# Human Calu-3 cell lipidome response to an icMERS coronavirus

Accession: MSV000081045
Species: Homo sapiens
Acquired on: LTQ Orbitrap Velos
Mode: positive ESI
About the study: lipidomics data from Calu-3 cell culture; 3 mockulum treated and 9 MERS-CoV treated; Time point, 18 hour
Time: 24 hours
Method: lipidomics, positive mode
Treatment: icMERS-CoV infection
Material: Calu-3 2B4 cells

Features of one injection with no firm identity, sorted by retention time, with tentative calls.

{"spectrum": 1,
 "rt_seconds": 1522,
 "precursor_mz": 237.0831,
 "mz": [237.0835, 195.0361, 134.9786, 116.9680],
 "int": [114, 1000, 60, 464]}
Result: Probably not a sample metabolite as such: calcium adduct ion, CaC8H21O3S+.

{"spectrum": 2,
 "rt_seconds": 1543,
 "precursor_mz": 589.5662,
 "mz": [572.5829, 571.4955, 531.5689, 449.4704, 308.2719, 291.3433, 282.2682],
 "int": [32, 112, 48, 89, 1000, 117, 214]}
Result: Tentatively Ethylene dioleamide, CCCCCCCCC=CCCCCCCCC(=O)NCCNC(=O)CCCCCCCC=CCCCCCCCC or a related isomer (C38H72N2O2, [M+H]+). This scan alone may not settle the call.
Assigned peaks: 449.4704 C31H61O+
Structure candidates for C38H72N2O2 [M+H]+, most likely first: Ethylene dioleamide, CCCCCCCCC=CCCCCCCCC(=O)NCCNC(=O)CCCCCCCC=CCCCCCCCC: 0.19 | none of these: 0.81

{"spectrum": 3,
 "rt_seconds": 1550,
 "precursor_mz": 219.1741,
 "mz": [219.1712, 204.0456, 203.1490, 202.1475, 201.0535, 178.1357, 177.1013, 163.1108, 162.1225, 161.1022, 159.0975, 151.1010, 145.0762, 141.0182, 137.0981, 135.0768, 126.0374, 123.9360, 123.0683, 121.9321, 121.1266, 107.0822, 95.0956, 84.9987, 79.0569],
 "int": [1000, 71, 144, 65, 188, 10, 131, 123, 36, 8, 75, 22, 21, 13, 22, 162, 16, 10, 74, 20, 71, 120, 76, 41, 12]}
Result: Neutral losses: NH3 to 202.1475, C4H8 to 163.1108.

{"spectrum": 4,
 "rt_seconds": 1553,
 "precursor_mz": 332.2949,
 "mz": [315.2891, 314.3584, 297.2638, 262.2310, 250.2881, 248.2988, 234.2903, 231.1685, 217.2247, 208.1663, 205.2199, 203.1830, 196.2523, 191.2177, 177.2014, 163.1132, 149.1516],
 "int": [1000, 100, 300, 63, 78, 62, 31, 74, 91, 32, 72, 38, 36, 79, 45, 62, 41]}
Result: Tentative composition C22H38NO+. This scan alone may not settle the call.

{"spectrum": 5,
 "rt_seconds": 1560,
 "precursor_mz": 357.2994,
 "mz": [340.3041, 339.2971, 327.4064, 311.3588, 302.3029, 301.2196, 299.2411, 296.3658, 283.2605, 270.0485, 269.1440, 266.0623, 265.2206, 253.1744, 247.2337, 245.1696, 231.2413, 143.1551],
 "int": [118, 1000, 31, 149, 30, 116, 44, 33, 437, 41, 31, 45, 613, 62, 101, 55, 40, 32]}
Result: Composition C21H41O4+; not identified further. This scan alone may not settle the call. Some main peaks are unassigned, so the spectrum may be mixed.

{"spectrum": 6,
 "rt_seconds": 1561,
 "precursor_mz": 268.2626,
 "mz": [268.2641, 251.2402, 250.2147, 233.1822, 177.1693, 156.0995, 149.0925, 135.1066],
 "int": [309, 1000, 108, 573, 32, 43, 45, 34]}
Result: Composition C17H34NO+; not identified further. This scan alone may not settle the call. Some main peaks are unassigned, so the spectrum may be mixed.

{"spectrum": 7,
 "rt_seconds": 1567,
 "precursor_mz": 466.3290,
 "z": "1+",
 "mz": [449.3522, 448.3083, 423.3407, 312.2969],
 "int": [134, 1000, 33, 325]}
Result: Composition C23H49NO6P+; not identified further. This scan alone may not settle the call. Some main peaks are unassigned, so the spectrum may be mixed.

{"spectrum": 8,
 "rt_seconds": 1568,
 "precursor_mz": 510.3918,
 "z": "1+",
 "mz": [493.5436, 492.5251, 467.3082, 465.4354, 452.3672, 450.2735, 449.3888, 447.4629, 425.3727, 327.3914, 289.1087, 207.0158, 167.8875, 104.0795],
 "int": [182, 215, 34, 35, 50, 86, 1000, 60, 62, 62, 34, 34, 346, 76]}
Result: Composition C26H57NO6P+; not identified further. This scan alone may not settle the call.

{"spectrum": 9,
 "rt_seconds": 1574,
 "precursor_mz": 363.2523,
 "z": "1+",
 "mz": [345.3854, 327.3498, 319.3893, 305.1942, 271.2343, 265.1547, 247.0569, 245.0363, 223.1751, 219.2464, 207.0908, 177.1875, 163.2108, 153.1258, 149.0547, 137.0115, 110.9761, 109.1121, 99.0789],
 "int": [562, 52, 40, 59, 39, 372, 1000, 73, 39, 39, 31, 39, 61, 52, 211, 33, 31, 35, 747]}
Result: Tentative composition C22H35O4+.

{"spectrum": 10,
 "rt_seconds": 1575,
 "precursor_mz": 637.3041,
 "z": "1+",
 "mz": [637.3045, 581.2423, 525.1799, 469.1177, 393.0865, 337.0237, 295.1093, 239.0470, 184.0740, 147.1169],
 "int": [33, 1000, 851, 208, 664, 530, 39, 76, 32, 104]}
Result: Tentative composition C33H51O8P2+.
Assigned peaks: 147.1169 C11H15+ | 239.0470 C11H12O4P+ | 337.0237 C11H15O8P2+ | 393.0865 C15H23O8P2+ | 469.1177 C21H27O8P2+ | 525.1799 C25H35O8P2+ | 581.2423 C29H43O8P2+ | 637.3045 C33H51O8P2+ (precursor)
Structure candidates for C33H50O8P2 [M+H]+, most likely first: CC(C)(C)c1ccc(OP2(=O)OCC3(CO2)COP(=O)(Oc2ccc(C(C)(C)C)cc2C(C)(C)C)OC3)c(C(C)(C)C)c1: 0.28 | none of these: 0.72

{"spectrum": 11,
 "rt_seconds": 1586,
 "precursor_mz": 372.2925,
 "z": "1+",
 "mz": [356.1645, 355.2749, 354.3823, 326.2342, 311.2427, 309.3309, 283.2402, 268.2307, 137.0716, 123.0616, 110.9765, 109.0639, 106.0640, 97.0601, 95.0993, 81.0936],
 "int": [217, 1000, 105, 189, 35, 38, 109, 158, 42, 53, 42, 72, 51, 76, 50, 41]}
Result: Composition C21H42NO2S+; not identified further. This scan alone may not settle the call.

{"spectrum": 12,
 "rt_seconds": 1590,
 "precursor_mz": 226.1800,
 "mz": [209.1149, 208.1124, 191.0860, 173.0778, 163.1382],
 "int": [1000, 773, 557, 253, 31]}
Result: Composition C13H24NO2+; not identified further. This scan alone may not settle the call. Some main peaks are unassigned, so the spectrum may be mixed.

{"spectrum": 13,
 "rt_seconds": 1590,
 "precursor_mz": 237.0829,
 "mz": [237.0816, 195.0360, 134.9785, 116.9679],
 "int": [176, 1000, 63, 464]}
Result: Probably not a sample metabolite as such: calcium adduct ion, CaC8H21O3S+.

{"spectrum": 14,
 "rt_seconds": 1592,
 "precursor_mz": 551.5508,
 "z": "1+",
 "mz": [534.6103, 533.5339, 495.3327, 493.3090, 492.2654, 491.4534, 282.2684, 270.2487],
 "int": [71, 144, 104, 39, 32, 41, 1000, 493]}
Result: Tentative composition C35H71N2O2+. This scan alone may not settle the call.

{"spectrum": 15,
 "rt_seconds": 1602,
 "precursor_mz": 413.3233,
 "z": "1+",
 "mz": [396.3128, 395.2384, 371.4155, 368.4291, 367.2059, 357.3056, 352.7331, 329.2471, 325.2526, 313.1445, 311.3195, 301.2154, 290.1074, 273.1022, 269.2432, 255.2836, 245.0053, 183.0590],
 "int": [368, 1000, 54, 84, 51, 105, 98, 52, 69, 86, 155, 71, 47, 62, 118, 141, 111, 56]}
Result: Tentative composition C22H46NaO5+. Another ion of the same compound would help confirm this.
